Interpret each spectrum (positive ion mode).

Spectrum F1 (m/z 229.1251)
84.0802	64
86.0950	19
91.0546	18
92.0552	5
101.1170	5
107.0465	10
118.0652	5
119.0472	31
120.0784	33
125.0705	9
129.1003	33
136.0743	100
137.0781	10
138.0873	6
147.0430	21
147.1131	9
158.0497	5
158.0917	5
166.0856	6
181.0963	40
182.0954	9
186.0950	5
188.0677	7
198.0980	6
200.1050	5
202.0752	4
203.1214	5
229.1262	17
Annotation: Unknown. tR 2.2 min.

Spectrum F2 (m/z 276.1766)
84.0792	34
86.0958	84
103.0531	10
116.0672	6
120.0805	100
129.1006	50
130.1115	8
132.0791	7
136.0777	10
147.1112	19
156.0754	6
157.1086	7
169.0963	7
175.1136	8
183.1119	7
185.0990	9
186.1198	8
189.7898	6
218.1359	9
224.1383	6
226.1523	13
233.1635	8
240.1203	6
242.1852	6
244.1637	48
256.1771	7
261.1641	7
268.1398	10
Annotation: By mass alone: 120.0805 C8H10N+, 86.0958 C5H12N+. tR 2.2 min.

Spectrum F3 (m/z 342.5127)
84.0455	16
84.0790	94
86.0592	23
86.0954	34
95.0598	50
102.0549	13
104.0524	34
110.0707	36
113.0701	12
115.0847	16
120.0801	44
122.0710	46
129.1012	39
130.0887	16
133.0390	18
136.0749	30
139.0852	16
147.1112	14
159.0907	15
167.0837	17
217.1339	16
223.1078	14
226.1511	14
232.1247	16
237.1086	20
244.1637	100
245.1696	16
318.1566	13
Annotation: By mass alone: 120.0801 C8H10N+, 113.0701 C5H9N2O+, 102.0549 C4H8NO2+, 95.0598 C5H7N2+, 86.0954 C5H12N+, 86.0592 C4H8NO+. tR 2.3 min.

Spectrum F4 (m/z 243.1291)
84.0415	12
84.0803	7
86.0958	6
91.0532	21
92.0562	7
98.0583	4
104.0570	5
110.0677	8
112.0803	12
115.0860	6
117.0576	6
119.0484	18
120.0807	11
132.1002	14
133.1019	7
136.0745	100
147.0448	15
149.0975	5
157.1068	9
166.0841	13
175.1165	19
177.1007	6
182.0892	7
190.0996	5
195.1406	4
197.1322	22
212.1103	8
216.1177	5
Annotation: By mass alone: 120.0807 C8H10N+, 115.0860 C5H11N2O+, 86.0958 C5H12N+, 84.0803 C5H10N+. tR 2.3 min.

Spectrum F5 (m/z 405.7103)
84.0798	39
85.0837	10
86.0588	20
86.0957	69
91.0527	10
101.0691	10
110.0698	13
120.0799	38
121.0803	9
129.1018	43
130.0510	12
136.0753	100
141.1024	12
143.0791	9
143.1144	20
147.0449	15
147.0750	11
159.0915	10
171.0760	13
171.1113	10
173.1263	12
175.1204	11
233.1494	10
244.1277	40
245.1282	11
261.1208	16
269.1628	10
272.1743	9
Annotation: By mass alone: 147.0750 C5H11N2O3+, 141.1024 C7H13N2O+, 120.0799 C8H10N+, 86.0957 C5H12N+, 86.0588 C4H8NO+, 84.0798 C5H10N+. tR 2.3 min.

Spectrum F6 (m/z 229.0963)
115.0529	8 C9H7+
142.0625	3
168.0680	4
181.0927	2
182.0831	5
183.0904	100 C12H11N2+
184.0934	14
188.0684	3
229.0965	94 C13H13N2O2+ (precursor)
Annotation: [M+H]+ of C13H12N2O2, probably CC1=NC(C(=O)O)Cc2c1[nH]c1ccccc21. tR 2.3 min.
Structure candidates for C13H12N2O2 [M+H]+, most likely first: CC1=NC(C(=O)O)Cc2c1[nH]c1ccccc21, p=0.72; none of these, p=0.28

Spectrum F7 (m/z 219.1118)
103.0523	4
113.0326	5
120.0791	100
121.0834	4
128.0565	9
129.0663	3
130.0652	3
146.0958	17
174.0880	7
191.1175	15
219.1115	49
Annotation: Composition C12H15N2O2+; not identified further. A better scan would help confirm this. Some main peaks are unassigned, so the spectrum may be mixed. tR 2.3 min.

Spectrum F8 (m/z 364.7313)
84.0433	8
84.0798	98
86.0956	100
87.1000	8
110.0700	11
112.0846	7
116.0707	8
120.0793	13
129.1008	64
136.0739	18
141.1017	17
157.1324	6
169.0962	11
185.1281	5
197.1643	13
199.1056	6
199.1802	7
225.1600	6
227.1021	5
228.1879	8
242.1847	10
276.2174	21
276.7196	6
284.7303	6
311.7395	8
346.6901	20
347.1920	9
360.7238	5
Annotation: By mass alone: 116.0707 C5H10NO2+, 86.0956 C5H12N+, 84.0798 C5H10N+. tR 2.3 min.

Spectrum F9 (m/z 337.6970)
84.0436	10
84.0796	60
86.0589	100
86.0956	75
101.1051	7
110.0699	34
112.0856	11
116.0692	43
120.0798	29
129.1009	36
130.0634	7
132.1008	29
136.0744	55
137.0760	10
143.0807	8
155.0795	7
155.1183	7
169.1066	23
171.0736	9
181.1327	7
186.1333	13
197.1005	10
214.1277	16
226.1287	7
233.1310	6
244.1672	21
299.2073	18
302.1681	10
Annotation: By mass alone: 116.0692 C5H10NO2+, 86.0956 C5H12N+, 86.0589 C4H8NO+, 84.0796 C5H10N+. tR 2.3 min.

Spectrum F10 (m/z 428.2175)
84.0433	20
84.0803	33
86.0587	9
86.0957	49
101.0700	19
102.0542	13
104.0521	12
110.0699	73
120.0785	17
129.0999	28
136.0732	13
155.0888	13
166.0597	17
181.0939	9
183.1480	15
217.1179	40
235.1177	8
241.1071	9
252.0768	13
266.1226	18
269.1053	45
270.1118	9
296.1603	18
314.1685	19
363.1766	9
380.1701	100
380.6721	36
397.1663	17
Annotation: By mass alone: 102.0542 C4H8NO2+, 101.0700 C4H9N2O+, 86.0957 C5H12N+, 86.0587 C4H8NO+, 84.0803 C5H10N+. Tentative formulas, best first: C23H30N3O5+ 0.33. tR 2.3 min.

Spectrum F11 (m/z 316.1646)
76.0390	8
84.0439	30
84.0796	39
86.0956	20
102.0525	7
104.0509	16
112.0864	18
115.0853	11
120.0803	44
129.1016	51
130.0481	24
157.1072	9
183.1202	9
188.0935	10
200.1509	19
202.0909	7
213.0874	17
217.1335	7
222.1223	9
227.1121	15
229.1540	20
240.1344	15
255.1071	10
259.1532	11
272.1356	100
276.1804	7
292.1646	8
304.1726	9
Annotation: By mass alone: 120.0803 C8H10N+, 115.0853 C5H11N2O+, 86.0956 C5H12N+, 84.0796 C5H10N+, 84.0439 C4H6NO+, 76.0390 C2H6NO2+. tR 2.3 min.

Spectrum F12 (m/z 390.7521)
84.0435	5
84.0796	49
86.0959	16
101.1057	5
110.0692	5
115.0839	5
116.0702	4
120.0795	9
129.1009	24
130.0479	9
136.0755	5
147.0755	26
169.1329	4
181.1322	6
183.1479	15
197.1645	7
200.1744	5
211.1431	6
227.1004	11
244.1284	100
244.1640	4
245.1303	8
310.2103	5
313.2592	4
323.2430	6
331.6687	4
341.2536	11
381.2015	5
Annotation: By mass alone: 147.0755 C5H11N2O3+, 86.0959 C5H12N+, 84.0796 C5H10N+. tR 2.4 min.

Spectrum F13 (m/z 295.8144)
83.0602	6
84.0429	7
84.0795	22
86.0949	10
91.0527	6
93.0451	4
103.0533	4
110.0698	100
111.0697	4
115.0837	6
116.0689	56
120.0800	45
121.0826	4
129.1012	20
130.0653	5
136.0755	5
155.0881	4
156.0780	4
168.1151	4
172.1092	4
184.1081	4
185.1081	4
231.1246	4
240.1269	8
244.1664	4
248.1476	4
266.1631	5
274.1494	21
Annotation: By mass alone: 86.0949 C5H12N+, 84.0795 C5H10N+, 83.0602 C4H7N2+. tR 2.4 min.

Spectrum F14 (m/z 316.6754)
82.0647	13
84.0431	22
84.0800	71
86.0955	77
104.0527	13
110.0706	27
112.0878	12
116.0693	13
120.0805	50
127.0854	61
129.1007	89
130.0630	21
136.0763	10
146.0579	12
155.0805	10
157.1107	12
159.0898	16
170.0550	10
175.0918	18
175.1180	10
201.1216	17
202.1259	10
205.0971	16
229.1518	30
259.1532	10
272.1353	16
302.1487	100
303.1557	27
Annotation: By mass alone: 116.0693 C5H10NO2+, 86.0955 C5H12N+, 84.0800 C5H10N+, 82.0647 C5H8N+. tR 2.4 min.

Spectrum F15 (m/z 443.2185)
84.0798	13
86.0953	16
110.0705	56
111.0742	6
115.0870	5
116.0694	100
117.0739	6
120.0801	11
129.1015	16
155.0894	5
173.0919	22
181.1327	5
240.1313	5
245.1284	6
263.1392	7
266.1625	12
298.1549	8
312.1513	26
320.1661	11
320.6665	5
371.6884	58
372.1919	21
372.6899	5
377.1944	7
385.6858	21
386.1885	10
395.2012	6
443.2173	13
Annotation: By mass alone: 120.0801 C8H10N+, 116.0694 C5H10NO2+, 115.0870 C5H11N2O+, 86.0953 C5H12N+, 84.0798 C5H10N+. tR 2.4 min.

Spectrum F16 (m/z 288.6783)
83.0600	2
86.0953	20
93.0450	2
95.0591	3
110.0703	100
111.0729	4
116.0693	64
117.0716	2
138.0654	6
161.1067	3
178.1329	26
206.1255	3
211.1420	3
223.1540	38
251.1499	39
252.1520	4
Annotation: By mass alone: 86.0953 C5H12N+. tR 2.5 min.

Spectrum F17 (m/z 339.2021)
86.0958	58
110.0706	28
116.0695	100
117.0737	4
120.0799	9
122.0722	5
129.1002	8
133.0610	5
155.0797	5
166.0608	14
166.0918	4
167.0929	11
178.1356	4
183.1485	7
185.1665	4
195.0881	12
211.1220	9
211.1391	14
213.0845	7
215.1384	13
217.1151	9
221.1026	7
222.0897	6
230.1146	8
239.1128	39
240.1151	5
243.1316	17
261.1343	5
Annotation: By mass alone: 116.0695 C5H10NO2+, 86.0958 C5H12N+. Tentative formulas, best first: C16H27N4O4+ 0.21. tR 2.5 min.

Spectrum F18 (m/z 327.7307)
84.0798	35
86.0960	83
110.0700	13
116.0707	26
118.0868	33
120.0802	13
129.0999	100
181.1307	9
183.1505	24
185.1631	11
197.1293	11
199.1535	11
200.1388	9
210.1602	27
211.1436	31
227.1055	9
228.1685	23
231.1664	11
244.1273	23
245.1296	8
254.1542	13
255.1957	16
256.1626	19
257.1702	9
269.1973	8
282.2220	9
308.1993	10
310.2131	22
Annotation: By mass alone: 120.0802 C8H10N+, 118.0868 C5H12NO2+, 116.0707 C5H10NO2+, 86.0960 C5H12N+, 84.0798 C5H10N+. tR 2.5 min.

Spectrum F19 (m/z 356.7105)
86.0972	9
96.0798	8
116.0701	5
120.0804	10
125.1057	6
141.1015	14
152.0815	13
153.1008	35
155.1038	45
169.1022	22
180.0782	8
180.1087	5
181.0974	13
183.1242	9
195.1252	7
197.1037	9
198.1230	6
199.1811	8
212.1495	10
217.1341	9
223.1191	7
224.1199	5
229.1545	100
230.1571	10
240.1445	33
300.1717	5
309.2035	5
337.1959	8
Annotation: By mass alone: 120.0804 C8H10N+, 116.0701 C5H10NO2+, 86.0972 C5H12N+. tR 2.6 min.

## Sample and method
Species named by the depositors: Homo sapiens
Mass spectrometer: maXis
Material: culture supernatant
Method: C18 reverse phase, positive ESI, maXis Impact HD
Medium: brain heart infusion broth
Strain: Oribacterium sinus F0268
Setting: anaerobic
Extract: SPE, 100% methanol elution
Project: HMP cultures full set
Tags: bacteria, cultures, gut
Accession: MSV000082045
